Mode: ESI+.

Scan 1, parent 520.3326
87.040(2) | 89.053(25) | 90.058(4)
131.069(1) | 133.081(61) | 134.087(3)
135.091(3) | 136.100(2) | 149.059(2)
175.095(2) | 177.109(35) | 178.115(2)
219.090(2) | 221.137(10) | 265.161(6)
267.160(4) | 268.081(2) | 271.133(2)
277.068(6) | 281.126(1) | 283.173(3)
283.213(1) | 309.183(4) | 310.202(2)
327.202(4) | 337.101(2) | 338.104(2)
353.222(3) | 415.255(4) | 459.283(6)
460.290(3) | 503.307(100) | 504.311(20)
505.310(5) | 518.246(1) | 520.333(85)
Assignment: Best ion formula, uncertain: C22H50NO12+. A better scan would help confirm this. Retention time: 2.6 min.

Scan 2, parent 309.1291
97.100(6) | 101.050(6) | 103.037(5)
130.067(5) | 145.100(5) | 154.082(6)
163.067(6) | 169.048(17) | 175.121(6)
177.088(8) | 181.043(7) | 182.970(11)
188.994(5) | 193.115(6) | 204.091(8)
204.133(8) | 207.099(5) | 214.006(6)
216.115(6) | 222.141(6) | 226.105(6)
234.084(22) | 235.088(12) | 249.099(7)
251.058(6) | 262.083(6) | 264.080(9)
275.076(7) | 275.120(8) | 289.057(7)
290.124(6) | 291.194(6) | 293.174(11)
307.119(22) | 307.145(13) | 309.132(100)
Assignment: Ion formula C14H22NaO6+; adduct and structure open. A better scan would help confirm this. Retention time: 2.5 min.

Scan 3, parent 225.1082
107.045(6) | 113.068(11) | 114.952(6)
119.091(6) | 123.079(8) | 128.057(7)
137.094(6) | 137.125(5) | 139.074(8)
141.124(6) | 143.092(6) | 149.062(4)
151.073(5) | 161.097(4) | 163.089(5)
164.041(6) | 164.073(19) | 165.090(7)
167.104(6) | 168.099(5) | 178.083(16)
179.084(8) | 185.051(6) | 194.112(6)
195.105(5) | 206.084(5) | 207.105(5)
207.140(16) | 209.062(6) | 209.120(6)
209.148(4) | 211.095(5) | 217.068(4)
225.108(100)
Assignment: Ion formula C10H18NaO4+; adduct and structure open. This ion alone may not settle the call. Retention time: 2.5 min.

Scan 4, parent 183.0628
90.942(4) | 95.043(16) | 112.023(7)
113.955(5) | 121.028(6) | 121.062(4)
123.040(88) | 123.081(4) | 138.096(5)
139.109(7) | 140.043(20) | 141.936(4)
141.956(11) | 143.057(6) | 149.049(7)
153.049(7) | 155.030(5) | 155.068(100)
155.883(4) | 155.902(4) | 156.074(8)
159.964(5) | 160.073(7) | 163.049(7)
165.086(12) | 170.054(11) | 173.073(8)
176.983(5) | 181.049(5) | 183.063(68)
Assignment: Neutral losses: CO to 155.068, C2H4O2 to 123.040. No confident formula. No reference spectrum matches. Retention time: 2.5 min.

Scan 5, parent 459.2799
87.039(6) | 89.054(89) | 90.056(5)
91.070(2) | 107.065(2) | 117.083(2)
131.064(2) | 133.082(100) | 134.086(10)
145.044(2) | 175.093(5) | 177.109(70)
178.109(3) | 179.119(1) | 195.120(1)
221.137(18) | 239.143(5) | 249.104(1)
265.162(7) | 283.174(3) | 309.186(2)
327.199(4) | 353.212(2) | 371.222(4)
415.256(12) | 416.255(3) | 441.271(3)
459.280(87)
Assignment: Ion formula C20H43O11+; adduct and structure open. A better scan would help confirm this. Much of the strong signal is not assigned to this ion. Retention time: 2.5 min.

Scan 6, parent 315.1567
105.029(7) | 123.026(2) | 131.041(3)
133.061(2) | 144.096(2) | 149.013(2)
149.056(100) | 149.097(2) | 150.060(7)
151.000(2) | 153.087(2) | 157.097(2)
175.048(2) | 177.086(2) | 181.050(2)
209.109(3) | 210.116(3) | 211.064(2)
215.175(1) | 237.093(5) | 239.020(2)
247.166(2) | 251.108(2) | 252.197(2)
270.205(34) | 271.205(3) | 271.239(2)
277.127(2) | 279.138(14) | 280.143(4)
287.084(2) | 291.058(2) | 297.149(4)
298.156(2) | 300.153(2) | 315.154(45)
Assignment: Ion formula C19H23O4+; adduct and structure open. A better scan would help confirm this. Much of the strong signal is not assigned to this ion. Retention time: 2.7 min.

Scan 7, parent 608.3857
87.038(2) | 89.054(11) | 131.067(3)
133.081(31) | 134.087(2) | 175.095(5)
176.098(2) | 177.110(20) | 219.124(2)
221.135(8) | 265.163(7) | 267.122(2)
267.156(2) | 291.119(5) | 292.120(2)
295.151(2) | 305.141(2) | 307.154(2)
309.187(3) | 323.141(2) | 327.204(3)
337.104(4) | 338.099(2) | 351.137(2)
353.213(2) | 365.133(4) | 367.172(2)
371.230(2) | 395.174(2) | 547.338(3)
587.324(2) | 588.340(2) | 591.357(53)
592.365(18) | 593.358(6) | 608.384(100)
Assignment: Likely HO-PEG13-OH, OCCOCCOCCOCCOCCOCCOCCOCCOCCOCCOCCOCCOCCO (C26H54O14, [M+NH4]+). Class: Organooxygen compounds. Estimated probability 0.79. Retention time: 2.6 min.
Fragment ions: 175.095 C8H15O4+; 177.110 C8H17O4+ (*CCOCCOCCOCCO); 221.135 C10H21O5+ (*CCOCCOCCOCCOCCO); 265.163 C12H25O6+ (*CCOCCOCCOCCOCCOCCO); 267.156 C15H23O4+; 291.119 C16H19O5+; 292.120 C15H18NO5+; 309.187 C14H29O7+ (*CCOCCOCCOCCOCCOCCOCCO); 591.357 C26H55O14+ loss of NH3; 608.384 C26H58NO14+ (precursor)
Chance of each structure for C26H54O14 [M+NH4]+: HO-PEG13-OH, OCCOCCOCCOCCOCCOCCOCCOCCOCCOCCOCCOCCOCCO, p=0.79; something else, p=0.21

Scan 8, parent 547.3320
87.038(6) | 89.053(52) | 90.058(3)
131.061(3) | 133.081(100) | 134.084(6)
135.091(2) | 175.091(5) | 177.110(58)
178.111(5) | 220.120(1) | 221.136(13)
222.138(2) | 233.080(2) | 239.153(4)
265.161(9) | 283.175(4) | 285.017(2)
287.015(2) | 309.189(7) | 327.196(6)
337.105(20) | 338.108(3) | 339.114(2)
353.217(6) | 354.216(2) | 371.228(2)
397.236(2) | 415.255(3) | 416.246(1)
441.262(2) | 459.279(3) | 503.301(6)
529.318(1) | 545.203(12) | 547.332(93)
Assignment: Best ion formula, uncertain: C24H51O13+. Much of the strong signal is not assigned to this ion. Retention time: 2.6 min.

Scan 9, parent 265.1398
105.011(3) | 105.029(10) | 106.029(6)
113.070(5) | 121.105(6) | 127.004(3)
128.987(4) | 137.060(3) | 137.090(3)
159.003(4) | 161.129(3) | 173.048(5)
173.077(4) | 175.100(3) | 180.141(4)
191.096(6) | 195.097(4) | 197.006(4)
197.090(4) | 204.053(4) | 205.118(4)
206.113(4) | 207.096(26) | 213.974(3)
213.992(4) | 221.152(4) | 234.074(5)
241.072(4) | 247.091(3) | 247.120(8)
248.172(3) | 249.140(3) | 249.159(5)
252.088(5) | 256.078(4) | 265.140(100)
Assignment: Best ion formula, uncertain: C13H22NaO4+. A better scan would help confirm this. Retention time: 2.6 min.

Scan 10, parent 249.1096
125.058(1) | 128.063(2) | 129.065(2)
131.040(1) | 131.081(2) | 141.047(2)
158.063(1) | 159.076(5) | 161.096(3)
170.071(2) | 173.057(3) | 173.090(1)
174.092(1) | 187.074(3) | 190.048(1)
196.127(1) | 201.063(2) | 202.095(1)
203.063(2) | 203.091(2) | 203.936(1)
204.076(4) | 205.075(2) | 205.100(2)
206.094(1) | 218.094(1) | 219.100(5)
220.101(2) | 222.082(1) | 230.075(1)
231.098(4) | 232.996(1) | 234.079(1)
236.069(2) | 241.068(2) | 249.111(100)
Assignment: Ion formula C14H17O4+; adduct and structure open. A better scan would help confirm this. Retention time: 2.5 min.

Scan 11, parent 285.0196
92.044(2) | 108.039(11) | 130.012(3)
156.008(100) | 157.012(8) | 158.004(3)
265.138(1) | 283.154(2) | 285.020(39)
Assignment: Likely Sulfachloropyridazine, Nc1ccc(S(=O)(=O)Nc2ccc(Cl)nn2)cc1 (C10H9ClN4O2S, [M+H]+). Estimated probability 0.90. Retention time: 2.6 min.
Chance of each structure for C10H9ClN4O2S [M+H]+: Sulfachloropyridazine, Nc1ccc(S(=O)(=O)Nc2ccc(Cl)nn2)cc1, p=0.90; Sulfaclozine, Nc1ccc(S(=O)(=O)Nc2cncc(Cl)n2)cc1, p=0.04; something else, p=0.06

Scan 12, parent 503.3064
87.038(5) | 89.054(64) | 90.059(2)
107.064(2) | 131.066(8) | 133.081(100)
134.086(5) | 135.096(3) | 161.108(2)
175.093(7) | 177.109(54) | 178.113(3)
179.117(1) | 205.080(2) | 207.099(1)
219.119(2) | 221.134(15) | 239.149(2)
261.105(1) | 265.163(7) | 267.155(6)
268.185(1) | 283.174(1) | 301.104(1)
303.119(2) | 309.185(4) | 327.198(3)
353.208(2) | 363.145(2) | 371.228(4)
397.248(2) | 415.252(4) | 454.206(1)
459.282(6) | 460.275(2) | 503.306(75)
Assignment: Ion formula C22H47O12+; adduct and structure open. A better scan would help confirm this. Much of the strong signal is not assigned to this ion. Retention time: 2.6 min.

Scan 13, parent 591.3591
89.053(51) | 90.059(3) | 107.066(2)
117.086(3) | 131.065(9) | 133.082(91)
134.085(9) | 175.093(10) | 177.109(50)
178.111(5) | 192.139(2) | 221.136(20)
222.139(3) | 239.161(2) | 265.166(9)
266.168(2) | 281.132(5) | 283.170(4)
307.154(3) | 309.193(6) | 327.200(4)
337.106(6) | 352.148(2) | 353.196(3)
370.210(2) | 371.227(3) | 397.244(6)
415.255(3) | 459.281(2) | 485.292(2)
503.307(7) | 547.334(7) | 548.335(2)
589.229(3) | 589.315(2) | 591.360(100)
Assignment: Ion formula C26H55O14+; adduct and structure open. A better scan would help confirm this. Much of the strong signal is not assigned to this ion. Retention time: 2.6 min.

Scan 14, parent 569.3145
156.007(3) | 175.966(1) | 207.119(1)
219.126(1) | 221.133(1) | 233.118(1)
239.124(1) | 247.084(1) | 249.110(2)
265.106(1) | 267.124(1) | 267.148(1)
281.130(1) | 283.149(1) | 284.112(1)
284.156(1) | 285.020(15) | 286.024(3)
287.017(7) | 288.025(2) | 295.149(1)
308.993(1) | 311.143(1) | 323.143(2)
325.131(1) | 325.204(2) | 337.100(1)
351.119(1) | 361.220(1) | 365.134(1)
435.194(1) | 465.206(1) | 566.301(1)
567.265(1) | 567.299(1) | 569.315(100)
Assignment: Likely dodecaethylene glycol, OCCOCCOCCOCCOCCOCCOCCOCCOCCOCCOCCOCCO (C24H50O13, [M+Na]+). This ion alone may not settle the call. Estimated probability 0.72. Retention time: 2.6 min.
Fragment ions: 265.106 C14H17O5+; 267.124 C14H19O5+; 361.220 C16H34NaO7+; 569.315 C24H50NaO13+ (precursor)

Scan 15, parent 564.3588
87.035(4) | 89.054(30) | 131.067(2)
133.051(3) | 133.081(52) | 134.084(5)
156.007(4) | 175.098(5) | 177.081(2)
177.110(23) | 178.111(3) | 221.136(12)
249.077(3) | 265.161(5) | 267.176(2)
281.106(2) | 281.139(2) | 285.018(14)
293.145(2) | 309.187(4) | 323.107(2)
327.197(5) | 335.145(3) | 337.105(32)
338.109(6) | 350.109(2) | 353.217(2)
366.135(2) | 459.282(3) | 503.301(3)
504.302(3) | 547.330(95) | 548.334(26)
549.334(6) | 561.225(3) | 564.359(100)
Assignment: Likely dodecaethylene glycol, OCCOCCOCCOCCOCCOCCOCCOCCOCCOCCOCCOCCO (C24H50O13, [M+NH4]+). Retention time: 2.6 min.

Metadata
Organism or sample type: Homo sapiens
MS platform: maXis
Clinical group: healthy
Material: skin
Dataset: DrugMetabolism
Repository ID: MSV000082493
